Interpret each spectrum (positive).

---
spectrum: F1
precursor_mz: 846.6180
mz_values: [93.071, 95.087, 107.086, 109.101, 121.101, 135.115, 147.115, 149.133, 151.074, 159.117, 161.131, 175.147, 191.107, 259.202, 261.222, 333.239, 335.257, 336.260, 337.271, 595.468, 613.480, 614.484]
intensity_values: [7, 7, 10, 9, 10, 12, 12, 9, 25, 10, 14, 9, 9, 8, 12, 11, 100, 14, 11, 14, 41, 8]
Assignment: Fragments with one fitting formula: 159.117 C12H15+, 149.133 C11H17+, 109.101 C8H13+, 107.086 C8H11+, 93.071 C7H9+. Observed at 17.4 min.

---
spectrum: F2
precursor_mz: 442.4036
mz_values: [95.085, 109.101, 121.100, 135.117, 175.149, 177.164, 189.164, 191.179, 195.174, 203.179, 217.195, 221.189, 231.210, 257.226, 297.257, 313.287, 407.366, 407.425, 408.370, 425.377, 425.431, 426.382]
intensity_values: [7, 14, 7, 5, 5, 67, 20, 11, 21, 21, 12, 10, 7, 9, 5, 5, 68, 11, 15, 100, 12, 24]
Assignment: Losses from the precursor: NH3 to 425.377, H2O + NH3 to 407.366. The ion is C30H52NO+. A better scan would help confirm this. Observed at 17.5 min.

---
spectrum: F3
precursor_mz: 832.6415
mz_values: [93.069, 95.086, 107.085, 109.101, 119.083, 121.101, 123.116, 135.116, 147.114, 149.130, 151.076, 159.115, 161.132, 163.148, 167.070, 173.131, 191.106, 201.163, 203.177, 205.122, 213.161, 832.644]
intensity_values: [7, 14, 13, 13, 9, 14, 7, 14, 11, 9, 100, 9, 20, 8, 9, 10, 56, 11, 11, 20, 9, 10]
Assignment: Tentative composition C53H86NO6+. Observed at 17.6 min.

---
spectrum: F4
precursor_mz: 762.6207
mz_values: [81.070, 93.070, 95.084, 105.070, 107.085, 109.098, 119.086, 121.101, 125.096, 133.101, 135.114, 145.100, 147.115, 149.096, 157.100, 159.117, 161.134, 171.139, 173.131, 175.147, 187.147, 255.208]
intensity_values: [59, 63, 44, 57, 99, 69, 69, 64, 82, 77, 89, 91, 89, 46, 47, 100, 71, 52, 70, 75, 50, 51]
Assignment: Tentative composition C46H84NO7+. Observed at 17.4 min.

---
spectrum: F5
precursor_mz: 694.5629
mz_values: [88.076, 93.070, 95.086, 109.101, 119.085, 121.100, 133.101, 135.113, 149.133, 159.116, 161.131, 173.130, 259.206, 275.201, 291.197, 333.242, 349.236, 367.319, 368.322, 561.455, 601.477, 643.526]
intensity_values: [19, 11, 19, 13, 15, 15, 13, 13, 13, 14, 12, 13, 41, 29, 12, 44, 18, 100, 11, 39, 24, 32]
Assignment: Fragments with one fitting formula: 149.133 C11H17+, 119.085 C9H11+, 109.101 C8H13+, 95.086 C7H11+, 88.076 C4H10NO+. Observed at 17.4 min.

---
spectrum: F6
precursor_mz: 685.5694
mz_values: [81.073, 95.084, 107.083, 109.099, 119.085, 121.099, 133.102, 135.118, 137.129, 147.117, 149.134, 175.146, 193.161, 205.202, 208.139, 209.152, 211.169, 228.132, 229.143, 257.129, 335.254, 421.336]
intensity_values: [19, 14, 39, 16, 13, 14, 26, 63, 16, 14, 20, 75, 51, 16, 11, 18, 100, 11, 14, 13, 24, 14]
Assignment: Fragments with one fitting formula: 147.117 C11H15+, 135.118 C10H15+, 133.102 C10H13+, 119.085 C9H11+. Observed at 17.5 min.

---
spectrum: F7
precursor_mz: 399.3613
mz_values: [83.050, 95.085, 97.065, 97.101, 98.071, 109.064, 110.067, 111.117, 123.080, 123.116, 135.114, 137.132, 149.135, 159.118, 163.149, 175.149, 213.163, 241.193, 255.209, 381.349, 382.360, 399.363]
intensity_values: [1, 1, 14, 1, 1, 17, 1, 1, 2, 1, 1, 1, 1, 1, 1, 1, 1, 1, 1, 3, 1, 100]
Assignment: [M+H]+ of C28H46O; best candidate, uncertain: campest-4-en-3-one, CC(C)C(C)CCC(C)C1CCC2C3CCC4=CC(=O)CCC4(C)C3CCC12C. Class: Steroids and steroid derivatives. Observed at 17.5 min.
Structure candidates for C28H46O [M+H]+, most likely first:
  0.59 campest-4-en-3-one, CC(C)C(C)CCC(C)C1CCC2C3CCC4=CC(=O)CCC4(C)C3CCC12C
  0.03 CCC(C)CCCC(C)C1CCC2C3CCC4=CC(=O)CCC4(C)C3CCC12C
  0.38 something else

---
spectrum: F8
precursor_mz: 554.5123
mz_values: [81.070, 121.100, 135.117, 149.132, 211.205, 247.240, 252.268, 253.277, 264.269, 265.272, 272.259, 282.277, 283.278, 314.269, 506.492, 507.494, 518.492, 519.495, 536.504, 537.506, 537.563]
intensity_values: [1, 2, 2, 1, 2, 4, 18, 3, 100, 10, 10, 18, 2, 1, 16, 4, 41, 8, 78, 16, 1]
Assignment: Losses from the precursor: H2O to 536.504, 2 H2O to 518.492. Tentatively the lipid Cer 34:1;O3 (C34H67NO4, [M+H]+). Observed at 17.4 min.

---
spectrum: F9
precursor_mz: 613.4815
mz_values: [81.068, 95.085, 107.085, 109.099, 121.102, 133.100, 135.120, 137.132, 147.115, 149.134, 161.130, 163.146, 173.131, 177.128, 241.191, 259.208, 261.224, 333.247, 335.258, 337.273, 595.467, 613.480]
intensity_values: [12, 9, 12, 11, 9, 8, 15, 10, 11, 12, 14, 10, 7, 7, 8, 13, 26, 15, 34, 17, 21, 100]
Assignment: Fragment formulas: 595.467 C39H63O4+, 337.273 C21H37O3+, 335.258 C21H35O3+, 259.208 C18H27O+, 149.134 C11H17+, 107.085 C8H11+. Ion C39H65O5+, likely [M+H]+ of C39H64O5; structure open. Observed at 17.5 min.

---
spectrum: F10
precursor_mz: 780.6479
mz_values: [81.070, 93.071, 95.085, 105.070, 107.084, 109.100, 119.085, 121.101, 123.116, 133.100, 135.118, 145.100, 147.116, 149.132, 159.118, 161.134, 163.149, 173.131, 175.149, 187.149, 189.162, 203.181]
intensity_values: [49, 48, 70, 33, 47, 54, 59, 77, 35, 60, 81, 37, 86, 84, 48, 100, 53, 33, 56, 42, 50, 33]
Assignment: Ion C50H86NO5+, likely [M+NH4]+ of C50H82O5; structure open. Observed at 17.6 min.

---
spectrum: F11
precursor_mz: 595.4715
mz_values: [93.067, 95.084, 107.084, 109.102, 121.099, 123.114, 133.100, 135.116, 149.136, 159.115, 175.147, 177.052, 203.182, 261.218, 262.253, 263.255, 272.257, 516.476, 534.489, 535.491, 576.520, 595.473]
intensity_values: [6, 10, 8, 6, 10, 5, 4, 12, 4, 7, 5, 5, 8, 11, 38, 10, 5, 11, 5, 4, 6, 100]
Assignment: The ion is C39H63O4+. A better scan would help confirm this. Observed at 17.5 min.

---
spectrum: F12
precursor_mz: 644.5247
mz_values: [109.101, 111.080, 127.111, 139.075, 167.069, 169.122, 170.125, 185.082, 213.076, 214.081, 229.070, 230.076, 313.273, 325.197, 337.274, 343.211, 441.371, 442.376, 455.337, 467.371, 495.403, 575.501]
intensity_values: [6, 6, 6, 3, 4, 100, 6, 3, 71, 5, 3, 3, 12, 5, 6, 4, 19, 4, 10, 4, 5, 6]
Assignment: Tentative composition C40H70NO5+. A better scan would help confirm this. Observed at 17.3 min.

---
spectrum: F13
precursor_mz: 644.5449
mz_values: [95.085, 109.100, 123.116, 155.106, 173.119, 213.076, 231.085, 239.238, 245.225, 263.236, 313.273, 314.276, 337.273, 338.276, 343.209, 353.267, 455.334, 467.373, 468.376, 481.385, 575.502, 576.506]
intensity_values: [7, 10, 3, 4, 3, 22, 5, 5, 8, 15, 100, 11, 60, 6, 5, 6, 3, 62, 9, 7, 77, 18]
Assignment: Tentative composition C37H74NO7+. Observed at 17.4 min.

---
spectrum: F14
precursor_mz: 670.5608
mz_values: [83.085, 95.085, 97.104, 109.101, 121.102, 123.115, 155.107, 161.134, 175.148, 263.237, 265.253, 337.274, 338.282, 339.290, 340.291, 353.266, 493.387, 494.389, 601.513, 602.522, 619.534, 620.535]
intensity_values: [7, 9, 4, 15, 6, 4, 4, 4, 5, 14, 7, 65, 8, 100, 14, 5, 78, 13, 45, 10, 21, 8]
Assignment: Ion C39H76NO7+, likely [M+NH4]+ of C39H72O7; structure open. Observed at 17.6 min.

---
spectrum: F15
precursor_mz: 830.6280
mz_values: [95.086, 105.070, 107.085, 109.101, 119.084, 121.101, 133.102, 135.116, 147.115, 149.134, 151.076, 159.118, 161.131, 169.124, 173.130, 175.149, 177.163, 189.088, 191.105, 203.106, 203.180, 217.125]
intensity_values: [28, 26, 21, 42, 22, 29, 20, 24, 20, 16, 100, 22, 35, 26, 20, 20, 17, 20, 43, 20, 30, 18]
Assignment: Tentative composition C53H84NO6+. Observed at 17.4 min.

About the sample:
Organism: Euphorbia cyparissias
Acquired on: Maxis II q-TOF
Study design: Untargeted LC-MS/MS profiling of various Euphorbia species and plant parts (stems, trunks, pools) with QC and solvent blank runs. The design compares species, with no intervention.
Preparation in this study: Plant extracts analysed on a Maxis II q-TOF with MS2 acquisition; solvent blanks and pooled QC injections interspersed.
Dataset: Various plant parts
